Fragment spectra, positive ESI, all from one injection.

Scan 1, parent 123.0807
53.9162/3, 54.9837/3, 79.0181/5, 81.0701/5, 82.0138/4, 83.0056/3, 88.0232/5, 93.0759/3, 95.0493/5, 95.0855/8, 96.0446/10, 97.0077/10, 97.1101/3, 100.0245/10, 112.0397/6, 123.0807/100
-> C8H11O+; most likely C8H10O as [M+H]+. No structure assigned. Eluted at 0.5 min.

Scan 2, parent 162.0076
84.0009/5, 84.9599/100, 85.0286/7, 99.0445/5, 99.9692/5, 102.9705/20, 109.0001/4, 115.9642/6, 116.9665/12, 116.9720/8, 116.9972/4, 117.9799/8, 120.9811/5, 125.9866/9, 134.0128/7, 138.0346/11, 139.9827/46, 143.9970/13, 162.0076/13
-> Likely inorganic or metal-containing ion. Eluted at 0.5 min.

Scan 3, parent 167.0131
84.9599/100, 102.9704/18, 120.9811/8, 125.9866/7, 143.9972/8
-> Likely inorganic or metal-containing ion. Eluted at 0.5 min.

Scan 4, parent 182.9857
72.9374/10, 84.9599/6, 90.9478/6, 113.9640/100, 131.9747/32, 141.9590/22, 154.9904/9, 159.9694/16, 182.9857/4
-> Likely inorganic or metal-containing ion. Eluted at 0.6 min.

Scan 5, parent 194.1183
51.9406/4, 58.0657/21 C3H8N+ (loss of C8H8O2), 82.9333/4, 85.9456/4, 89.0597/5, 91.8912/3, 125.9645/5, 126.9724/6, 131.9513/5, 135.0445/49 C8H7O2+ (loss of C3H9N), 140.9517/4, 141.9708/10, 142.9786/5, 149.0602/5 C9H9O2+ (loss of C2H7N), 149.9617/6, 154.1467/3, 156.9578/4, 170.9735/14, 172.9778/5, 173.1790/3, 176.9723/3, 194.1182/100 C11H16NO2+ precursor
-> Composition C11H16NO2+; not identified further. This scan alone may not settle the call. Eluted at 0.6 min.
Possible structures (probability): 4-[2-(methylamino)propyl]benzoic acid, CNC(C)Cc1ccc(C(=O)O)cc1 as [M+H]+ (5%); 3,4-Methylenedioxy-N-methylamphetamine (MDMA), CNC(C)Cc1ccc2c(c1)OCO2 as [M+H]+ (5%); (4-carboxyphenyl)methyl-trimethylazanium, C[N+](C)(C)Cc1ccc(C(=O)O)cc1 as [M]+ (5%); none of these (85%)

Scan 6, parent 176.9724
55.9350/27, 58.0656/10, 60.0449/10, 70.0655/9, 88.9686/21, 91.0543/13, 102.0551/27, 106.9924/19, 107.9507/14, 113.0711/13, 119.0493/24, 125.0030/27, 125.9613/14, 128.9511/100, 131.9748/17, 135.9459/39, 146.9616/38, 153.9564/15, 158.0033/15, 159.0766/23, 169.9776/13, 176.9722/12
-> Likely inorganic or metal-containing ion. Eluted at 0.6 min.

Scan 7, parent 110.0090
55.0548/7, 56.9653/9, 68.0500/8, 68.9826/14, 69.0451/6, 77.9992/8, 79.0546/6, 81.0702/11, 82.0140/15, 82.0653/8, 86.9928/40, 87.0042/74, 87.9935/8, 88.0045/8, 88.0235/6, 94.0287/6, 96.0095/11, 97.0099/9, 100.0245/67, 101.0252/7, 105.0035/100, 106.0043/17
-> Reads as magnesium adduct ion (MgC3H4NO2+). Eluted at 0.6 min.

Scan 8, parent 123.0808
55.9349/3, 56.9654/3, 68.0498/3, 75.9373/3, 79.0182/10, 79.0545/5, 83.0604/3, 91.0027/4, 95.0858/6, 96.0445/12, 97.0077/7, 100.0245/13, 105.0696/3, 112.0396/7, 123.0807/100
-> C8H11O+; most likely C8H10O as [M+H]+. No structure assigned. Eluted at 0.7 min.

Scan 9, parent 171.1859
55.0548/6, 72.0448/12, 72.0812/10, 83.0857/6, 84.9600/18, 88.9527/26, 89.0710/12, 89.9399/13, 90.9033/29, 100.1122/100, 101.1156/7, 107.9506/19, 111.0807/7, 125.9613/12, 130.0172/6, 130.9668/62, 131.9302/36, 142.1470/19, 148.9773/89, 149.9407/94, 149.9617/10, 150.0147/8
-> Best ion formula, uncertain: C10H23N2+. Some main peaks are unassigned, so the spectrum may be mixed. Eluted at 0.7 min.

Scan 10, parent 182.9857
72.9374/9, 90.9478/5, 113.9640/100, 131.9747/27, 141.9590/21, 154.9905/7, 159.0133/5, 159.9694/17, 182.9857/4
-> Likely inorganic or metal-containing ion. Eluted at 0.8 min.

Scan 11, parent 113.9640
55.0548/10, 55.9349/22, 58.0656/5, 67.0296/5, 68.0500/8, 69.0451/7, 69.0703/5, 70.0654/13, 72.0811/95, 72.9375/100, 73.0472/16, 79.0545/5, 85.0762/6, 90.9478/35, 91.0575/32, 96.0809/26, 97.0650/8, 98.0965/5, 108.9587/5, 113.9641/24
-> Reads as iron adduct ion (FeC2H4NO+). This scan alone may not settle the call. Eluted at 0.8 min.

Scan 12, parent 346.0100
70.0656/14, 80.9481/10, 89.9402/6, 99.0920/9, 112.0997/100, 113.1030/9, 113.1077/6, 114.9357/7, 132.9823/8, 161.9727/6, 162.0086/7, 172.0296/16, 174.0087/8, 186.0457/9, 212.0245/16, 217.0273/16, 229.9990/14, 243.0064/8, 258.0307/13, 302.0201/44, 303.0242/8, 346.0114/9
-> Losses from the precursor: CO2 to 302.0201. Fragments with one fitting formula: 113.1077 C6H13N2+, 99.0920 C5H11N2+, 70.0656 C4H8N+. Formula: undetermined. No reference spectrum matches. Eluted at 0.8 min.

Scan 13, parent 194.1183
58.0657/18 C3H8N+ (loss of C8H8O2), 89.0597/2, 116.9664/3, 126.9724/3, 130.0172/4, 131.9510/3, 135.0445/52 C8H7O2+ (loss of C3H9N), 136.0479/5, 141.9708/4, 142.9785/5, 144.9982/5, 149.9615/3, 170.9735/11, 172.9779/4, 172.9926/4, 194.1183/100 C11H16NO2+ precursor
-> Best ion formula, uncertain: C11H16NO2+. Eluted at 0.8 min.

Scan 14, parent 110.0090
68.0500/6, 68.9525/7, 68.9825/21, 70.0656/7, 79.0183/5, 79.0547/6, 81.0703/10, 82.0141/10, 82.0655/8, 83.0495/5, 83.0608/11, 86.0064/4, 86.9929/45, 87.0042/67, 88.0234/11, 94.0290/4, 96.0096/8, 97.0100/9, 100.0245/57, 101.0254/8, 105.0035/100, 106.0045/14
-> Reads as magnesium adduct ion (MgC3H4NO2+). Eluted at 0.8 min.

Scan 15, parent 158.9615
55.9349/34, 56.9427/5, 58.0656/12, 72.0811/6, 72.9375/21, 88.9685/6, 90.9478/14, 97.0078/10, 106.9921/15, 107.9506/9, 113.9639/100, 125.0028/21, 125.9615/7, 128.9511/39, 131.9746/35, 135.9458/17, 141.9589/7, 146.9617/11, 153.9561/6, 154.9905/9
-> Likely inorganic or metal-containing ion. Eluted at 0.8 min.

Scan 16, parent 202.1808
58.0655/4 C3H8N+ (loss of C8H16O2), 62.0605/11 C2H8NO+ (loss of C9H16O), 84.9599/7, 87.0931/4, 102.0915/40 C5H12NO+ (loss of C6H12O), 109.0651/9 C7H9O+ (loss of C4H15NO), 117.0408/4, 123.0810/4, 128.9511/5, 130.0092/4, 132.9697/6, 162.0072/8, 169.0863/7, 174.0920/5, 202.1807/100 C11H24NO2+ precursor
-> [M+H]+ of C11H23NO2, probably 4-Hydroxy-1-(2-hydroxyethyl)-2,2,6,6-tetramethylpiperidine, CC1(C)CC(O)CC(C)(C)N1CCO. Eluted at 0.9 min.
Possible structures for C11H23NO2 [M+H]+ (probability): 4-Hydroxy-1-(2-hydroxyethyl)-2,2,6,6-tetramethylpiperidine, CC1(C)CC(O)CC(C)(C)N1CCO (72%); none of these (28%)

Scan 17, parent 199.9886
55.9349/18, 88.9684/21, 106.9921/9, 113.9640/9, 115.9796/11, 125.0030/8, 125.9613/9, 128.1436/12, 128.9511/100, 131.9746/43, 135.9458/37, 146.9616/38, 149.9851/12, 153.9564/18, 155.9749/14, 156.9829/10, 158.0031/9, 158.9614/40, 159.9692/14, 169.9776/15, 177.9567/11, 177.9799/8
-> Likely inorganic or metal-containing ion. Eluted at 0.9 min.

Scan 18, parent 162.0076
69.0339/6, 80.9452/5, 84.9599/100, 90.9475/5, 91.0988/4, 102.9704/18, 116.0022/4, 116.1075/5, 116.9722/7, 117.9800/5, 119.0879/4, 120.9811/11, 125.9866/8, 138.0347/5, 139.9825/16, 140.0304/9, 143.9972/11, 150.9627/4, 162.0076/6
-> Likely inorganic or metal-containing ion. Eluted at 0.9 min.

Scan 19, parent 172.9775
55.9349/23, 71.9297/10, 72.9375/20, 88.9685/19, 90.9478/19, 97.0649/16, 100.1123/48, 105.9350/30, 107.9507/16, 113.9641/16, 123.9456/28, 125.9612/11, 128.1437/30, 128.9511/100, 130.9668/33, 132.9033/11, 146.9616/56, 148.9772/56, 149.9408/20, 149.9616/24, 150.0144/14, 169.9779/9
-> Likely inorganic or metal-containing ion. Eluted at 0.9 min.

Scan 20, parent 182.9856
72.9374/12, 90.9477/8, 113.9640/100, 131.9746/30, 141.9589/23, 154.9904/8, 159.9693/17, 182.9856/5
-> Likely inorganic or metal-containing ion. Eluted at 0.9 min.

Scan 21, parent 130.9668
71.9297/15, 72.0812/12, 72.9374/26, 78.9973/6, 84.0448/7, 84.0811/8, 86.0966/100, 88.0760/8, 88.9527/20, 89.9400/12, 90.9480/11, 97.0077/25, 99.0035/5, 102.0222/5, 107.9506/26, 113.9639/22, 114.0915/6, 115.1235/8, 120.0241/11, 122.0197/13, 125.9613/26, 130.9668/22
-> Reads as iron adduct ion (FeC2H5NO2+). Eluted at 0.9 min.

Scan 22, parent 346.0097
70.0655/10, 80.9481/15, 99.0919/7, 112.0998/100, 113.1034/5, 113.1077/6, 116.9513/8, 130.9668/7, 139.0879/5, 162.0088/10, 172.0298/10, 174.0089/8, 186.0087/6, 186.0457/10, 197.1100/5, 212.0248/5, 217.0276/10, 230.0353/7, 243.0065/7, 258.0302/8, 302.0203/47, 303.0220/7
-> Losses from the precursor: CO2 to 302.0203. Fragments with one fitting formula: 113.1077 C6H13N2+, 99.0919 C5H11N2+, 70.0655 C4H8N+. Formula: undetermined. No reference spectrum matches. Eluted at 1.0 min.

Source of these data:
MS platform: Q Exactive
Run type: blank
Data set: Nicotine Feeding Response Metabolomics
